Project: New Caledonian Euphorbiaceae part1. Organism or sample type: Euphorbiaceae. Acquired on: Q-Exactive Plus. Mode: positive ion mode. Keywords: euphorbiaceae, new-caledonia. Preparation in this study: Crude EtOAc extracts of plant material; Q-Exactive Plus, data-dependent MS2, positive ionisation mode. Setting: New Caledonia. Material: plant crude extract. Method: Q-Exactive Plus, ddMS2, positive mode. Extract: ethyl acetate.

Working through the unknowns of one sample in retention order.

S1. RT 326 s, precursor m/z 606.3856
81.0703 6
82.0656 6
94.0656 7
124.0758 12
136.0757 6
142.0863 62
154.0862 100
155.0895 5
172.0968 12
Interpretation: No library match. Formula: undetermined. Low-mass fragments fit 142.0863 C7H12NO2+, 136.0757 C8H10NO+, 124.0758 C7H10NO+, 94.0656 C6H8N+, 82.0656 C5H8N+, 81.0703 C6H9+.

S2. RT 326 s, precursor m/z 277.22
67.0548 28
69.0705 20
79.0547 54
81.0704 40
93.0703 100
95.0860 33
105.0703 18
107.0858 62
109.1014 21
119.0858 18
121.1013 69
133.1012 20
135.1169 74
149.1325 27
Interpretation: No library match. Formula: undetermined. Low-mass fragments fit 69.0705 C5H9+, 67.0548 C5H7+.

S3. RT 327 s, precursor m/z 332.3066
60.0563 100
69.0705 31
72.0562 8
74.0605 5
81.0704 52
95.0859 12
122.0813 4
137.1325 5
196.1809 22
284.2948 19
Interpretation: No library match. Formula: undetermined. Low-mass fragments fit 137.1325 C10H17+, 95.0859 C7H11+, 81.0704 C6H9+, 74.0605 C3H8NO+, 69.0705 C5H9+.

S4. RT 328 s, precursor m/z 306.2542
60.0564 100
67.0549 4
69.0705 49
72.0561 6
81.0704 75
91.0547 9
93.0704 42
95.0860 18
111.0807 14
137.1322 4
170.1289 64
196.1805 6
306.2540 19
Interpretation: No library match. Formula: undetermined. Low-mass fragments fit 170.1289 C8H16N3O+, 111.0807 C7H11O+, 95.0860 C7H11+, 93.0704 C7H9+, 91.0547 C7H7+, 81.0704 C6H9+, 69.0705 C5H9+.

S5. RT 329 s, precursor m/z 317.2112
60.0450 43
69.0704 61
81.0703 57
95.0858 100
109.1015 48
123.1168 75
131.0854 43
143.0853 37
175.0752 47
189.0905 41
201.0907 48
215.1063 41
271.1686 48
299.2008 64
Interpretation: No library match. Formula: undetermined. Low-mass fragments fit 143.0853 C11H11+, 131.0854 C10H11+, 109.1015 C8H13+, 95.0858 C7H11+, 81.0703 C6H9+, 69.0704 C5H9+, 60.0450 C2H6NO+.

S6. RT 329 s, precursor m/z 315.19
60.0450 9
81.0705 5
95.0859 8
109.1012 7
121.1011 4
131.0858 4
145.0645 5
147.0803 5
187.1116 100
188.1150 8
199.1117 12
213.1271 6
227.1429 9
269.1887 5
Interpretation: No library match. Formula: undetermined. Low-mass fragments fit 109.1012 C8H13+, 95.0859 C7H11+, 81.0705 C6H9+, 60.0450 C2H6NO+.

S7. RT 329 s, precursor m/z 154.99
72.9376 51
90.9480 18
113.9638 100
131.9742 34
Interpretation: Likely inorganic or metal-containing ion.

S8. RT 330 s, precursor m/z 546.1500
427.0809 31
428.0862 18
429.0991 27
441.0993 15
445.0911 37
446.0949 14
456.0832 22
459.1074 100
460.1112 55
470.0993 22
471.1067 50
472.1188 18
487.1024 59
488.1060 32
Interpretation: Best ion formula, uncertain: C30H25O10+. What was isolated is the M+1 isotope of that ion.

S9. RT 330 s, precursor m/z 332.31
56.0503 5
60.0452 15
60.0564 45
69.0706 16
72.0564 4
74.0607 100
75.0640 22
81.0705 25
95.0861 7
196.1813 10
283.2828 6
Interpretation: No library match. Formula: undetermined. Low-mass fragments fit 95.0861 C7H11+, 81.0705 C6H9+, 74.0607 C3H8NO+, 69.0706 C5H9+, 60.0452 C2H6NO+, 56.0503 C3H6N+.

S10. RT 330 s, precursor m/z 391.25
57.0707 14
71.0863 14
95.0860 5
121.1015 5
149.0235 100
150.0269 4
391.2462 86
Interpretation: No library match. Formula: undetermined. Low-mass fragments fit 71.0863 C5H11+, 57.0707 C4H9+.

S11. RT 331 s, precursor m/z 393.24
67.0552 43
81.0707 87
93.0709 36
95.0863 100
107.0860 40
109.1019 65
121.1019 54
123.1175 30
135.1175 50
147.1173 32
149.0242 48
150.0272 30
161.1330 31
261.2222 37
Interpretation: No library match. Formula: undetermined. Low-mass fragments fit 161.1330 C12H17+, 109.1019 C8H13+, 107.0860 C8H11+, 95.0863 C7H11+, 81.0707 C6H9+.

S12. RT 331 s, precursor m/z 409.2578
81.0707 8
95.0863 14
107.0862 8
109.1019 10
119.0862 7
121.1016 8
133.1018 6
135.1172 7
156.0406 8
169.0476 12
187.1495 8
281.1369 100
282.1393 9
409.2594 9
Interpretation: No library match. Formula: undetermined. Low-mass fragments fit 119.0862 C9H11+, 109.1019 C8H13+, 107.0862 C8H11+, 95.0863 C7H11+, 81.0707 C6H9+.

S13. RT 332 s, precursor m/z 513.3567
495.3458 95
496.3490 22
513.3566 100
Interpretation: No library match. Formula: undetermined.

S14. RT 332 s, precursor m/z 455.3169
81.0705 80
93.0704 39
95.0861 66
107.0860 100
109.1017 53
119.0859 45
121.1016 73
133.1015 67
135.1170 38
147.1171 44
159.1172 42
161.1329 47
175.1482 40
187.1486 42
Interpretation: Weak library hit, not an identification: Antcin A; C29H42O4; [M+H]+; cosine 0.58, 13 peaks. Formula: undetermined. Low-mass fragments fit 161.1329 C12H17+, 159.1172 C12H15+, 119.0859 C9H11+, 109.1017 C8H13+, 107.0860 C8H11+, 95.0861 C7H11+, 93.0704 C7H9+, 81.0705 C6H9+.

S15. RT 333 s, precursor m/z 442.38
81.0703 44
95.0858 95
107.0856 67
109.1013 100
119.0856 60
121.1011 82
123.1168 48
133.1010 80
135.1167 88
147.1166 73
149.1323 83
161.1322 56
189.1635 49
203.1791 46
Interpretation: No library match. Formula: undetermined. Low-mass fragments fit 161.1322 C12H17+, 149.1323 C11H17+, 119.0856 C9H11+, 109.1013 C8H13+, 107.0856 C8H11+, 95.0858 C7H11+, 81.0703 C6H9+.

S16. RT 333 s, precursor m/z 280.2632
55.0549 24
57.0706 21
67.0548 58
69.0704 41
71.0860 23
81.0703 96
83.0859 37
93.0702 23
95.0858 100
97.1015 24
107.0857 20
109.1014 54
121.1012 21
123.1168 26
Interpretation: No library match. Formula: undetermined. Low-mass fragments fit 109.1014 C8H13+, 107.0857 C8H11+, 97.1015 C7H13+, 95.0858 C7H11+, 93.0702 C7H9+, 83.0859 C6H11+, 81.0703 C6H9+, 71.0860 C5H11+, 69.0704 C5H9+, 67.0548 C5H7+, 57.0706 C4H9+, 55.0549 C4H7+.

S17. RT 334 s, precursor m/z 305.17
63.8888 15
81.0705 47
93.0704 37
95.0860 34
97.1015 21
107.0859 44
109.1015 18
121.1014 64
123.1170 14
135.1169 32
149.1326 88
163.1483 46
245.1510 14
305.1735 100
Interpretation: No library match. Formula: undetermined. Low-mass fragments fit 163.1483 C12H19+, 149.1326 C11H17+, 109.1015 C8H13+, 107.0859 C8H11+, 97.1015 C7H13+, 95.0860 C7H11+, 93.0704 C7H9+, 81.0705 C6H9+.

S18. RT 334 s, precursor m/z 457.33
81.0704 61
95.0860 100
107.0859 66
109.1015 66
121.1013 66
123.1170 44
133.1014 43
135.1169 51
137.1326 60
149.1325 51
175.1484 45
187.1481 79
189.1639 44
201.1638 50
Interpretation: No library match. Formula: undetermined. Low-mass fragments fit 149.1325 C11H17+, 137.1326 C10H17+, 109.1015 C8H13+, 107.0859 C8H11+, 95.0860 C7H11+, 81.0704 C6H9+.

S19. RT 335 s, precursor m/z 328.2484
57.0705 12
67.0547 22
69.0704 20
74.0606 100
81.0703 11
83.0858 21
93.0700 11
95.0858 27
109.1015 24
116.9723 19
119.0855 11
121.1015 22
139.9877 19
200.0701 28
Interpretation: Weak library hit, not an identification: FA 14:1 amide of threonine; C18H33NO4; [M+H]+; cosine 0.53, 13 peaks. Formula: undetermined. Low-mass fragments fit 119.0855 C9H11+, 109.1015 C8H13+, 95.0858 C7H11+, 93.0700 C7H9+, 83.0858 C6H11+, 81.0703 C6H9+, 74.0606 C3H8NO+, 69.0704 C5H9+, 67.0547 C5H7+, 57.0705 C4H9+.

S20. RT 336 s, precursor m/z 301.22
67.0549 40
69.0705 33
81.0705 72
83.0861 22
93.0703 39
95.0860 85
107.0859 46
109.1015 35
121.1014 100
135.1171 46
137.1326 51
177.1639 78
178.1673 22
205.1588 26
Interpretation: Likely formula C16H26O4 ([M+NH4]+, ion C16H30NO4+). What was isolated is the M+1 isotope of that ion.

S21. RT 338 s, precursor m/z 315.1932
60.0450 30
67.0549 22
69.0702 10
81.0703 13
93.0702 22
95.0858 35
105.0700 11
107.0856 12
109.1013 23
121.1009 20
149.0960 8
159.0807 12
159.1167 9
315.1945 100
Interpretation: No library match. Formula: undetermined. Low-mass fragments fit 159.1167 C12H15+, 109.1013 C8H13+, 107.0856 C8H11+, 105.0700 C8H9+, 95.0858 C7H11+, 93.0702 C7H9+, 81.0703 C6H9+, 69.0702 C5H9+, 67.0549 C5H7+, 60.0450 C2H6NO+.

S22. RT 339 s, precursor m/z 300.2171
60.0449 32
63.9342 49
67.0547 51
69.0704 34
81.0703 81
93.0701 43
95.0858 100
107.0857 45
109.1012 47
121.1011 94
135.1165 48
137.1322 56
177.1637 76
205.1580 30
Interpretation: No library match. Formula: undetermined. Low-mass fragments fit 137.1322 C10H17+, 109.1012 C8H13+, 107.0857 C8H11+, 95.0858 C7H11+, 93.0701 C7H9+, 81.0703 C6H9+, 69.0704 C5H9+, 67.0547 C5H7+, 60.0449 C2H6NO+.

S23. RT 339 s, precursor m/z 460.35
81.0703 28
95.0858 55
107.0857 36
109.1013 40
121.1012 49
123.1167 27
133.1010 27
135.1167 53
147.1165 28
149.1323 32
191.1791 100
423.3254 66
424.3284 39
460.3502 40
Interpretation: Likely formula C29H46O4 ([M+H]+, ion C29H47O4+). What was isolated is the M+1 isotope of that ion.

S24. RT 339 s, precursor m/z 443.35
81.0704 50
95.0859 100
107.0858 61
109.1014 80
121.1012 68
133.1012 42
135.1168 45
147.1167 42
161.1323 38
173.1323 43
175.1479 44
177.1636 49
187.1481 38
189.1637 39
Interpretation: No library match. Formula: undetermined. Low-mass fragments fit 173.1323 C13H17+, 161.1323 C12H17+, 109.1014 C8H13+, 107.0858 C8H11+, 95.0859 C7H11+, 81.0704 C6H9+.

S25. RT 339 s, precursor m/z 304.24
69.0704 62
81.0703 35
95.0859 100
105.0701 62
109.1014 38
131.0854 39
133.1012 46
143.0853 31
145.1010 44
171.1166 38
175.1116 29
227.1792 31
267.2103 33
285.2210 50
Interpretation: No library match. Formula: undetermined. Low-mass fragments fit 171.1166 C13H15+, 145.1010 C11H13+, 143.0853 C11H11+, 131.0854 C10H11+, 109.1014 C8H13+, 105.0701 C8H9+, 95.0859 C7H11+, 81.0703 C6H9+, 69.0704 C5H9+.

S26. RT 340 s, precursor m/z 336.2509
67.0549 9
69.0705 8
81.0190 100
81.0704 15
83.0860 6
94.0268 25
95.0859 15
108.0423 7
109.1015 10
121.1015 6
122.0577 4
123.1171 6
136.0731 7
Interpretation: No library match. Formula: undetermined. Low-mass fragments fit 109.1015 C8H13+, 95.0859 C7H11+, 83.0860 C6H11+, 81.0704 C6H9+, 69.0705 C5H9+, 67.0549 C5H7+.

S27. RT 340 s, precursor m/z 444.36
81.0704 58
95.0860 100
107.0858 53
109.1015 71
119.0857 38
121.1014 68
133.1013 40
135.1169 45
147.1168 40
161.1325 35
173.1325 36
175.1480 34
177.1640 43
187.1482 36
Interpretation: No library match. Formula: undetermined. Low-mass fragments fit 173.1325 C13H17+, 161.1325 C12H17+, 119.0857 C9H11+, 109.1015 C8H13+, 107.0858 C8H11+, 95.0860 C7H11+, 81.0704 C6H9+.

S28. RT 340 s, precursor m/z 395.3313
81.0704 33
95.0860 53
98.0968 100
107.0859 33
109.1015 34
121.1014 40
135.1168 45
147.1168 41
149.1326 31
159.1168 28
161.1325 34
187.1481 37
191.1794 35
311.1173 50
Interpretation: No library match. Formula: undetermined. Low-mass fragments fit 161.1325 C12H17+, 159.1168 C12H15+, 149.1326 C11H17+, 109.1015 C8H13+, 107.0859 C8H11+, 98.0968 C6H12N+, 95.0860 C7H11+, 81.0704 C6H9+.

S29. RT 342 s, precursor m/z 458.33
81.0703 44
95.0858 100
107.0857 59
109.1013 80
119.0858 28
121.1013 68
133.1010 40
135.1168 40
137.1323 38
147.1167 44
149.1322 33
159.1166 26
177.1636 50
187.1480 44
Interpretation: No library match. Formula: undetermined. Low-mass fragments fit 159.1166 C12H15+, 149.1322 C11H17+, 137.1323 C10H17+, 119.0858 C9H11+, 109.1013 C8H13+, 107.0857 C8H11+, 95.0858 C7H11+, 81.0703 C6H9+.
